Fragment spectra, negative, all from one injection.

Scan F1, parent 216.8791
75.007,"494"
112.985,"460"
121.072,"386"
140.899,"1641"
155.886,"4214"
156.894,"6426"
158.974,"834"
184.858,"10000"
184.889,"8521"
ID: Likely inorganic or metal-containing ion. Confidence 0.80. It comes off at 29.2 min. Collision energy 21.5.

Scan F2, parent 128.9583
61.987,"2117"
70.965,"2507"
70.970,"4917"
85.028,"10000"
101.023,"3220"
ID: Likely inorganic or metal-containing ion. A better scan would help confirm this. Confidence 0.78. The spectrum may be mixed. It comes off at 29.2 min. Collision energy 21.5.

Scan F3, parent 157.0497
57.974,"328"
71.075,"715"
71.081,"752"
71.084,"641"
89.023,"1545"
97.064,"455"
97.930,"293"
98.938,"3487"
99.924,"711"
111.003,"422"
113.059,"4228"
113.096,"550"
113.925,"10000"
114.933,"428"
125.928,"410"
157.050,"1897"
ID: Likely inorganic or metal-containing ion. Confidence 0.80. The spectrum may be mixed. It comes off at 29.2 min. Collision energy 21.5.

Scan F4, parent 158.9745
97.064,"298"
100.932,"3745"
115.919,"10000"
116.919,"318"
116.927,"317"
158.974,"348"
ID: Likely inorganic or metal-containing ion. Confidence 0.80. It comes off at 29.2 min. Collision energy 21.5.

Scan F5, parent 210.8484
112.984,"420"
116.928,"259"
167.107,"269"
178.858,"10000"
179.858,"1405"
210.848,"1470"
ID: Likely inorganic or metal-containing ion. Confidence 0.80. It comes off at 29.3 min. Collision energy 21.5.

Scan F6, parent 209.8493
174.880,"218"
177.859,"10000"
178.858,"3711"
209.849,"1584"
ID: Likely inorganic or metal-containing ion. Confidence 0.80. It comes off at 29.3 min. Collision energy 21.5.

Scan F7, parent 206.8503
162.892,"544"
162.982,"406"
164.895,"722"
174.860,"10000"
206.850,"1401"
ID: Likely inorganic or metal-containing ion. Confidence 0.80. It comes off at 29.3 min. Collision energy 21.5.

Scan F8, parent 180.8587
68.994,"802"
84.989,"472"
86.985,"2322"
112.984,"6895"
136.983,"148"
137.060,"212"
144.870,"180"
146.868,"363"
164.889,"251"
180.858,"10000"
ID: Likely inorganic or metal-containing ion. Confidence 0.80. The spectrum may be mixed. It comes off at 29.3 min. Collision energy 21.5.

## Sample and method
Sample origin: Solanum lycopersicum
Acquired on: Thermo Q Exactive Plus Orbitrap
Sample: treatment: control (no waterlogging); extract: isopropanol/chloroform/methanol lipid extraction; material: roots; method: C30 reversed phase, negative mode; strain: Moneymaker; chromatography: Reversed phase; Thermo Accucore C30 (150 x 2.1mm,2.6um)
Data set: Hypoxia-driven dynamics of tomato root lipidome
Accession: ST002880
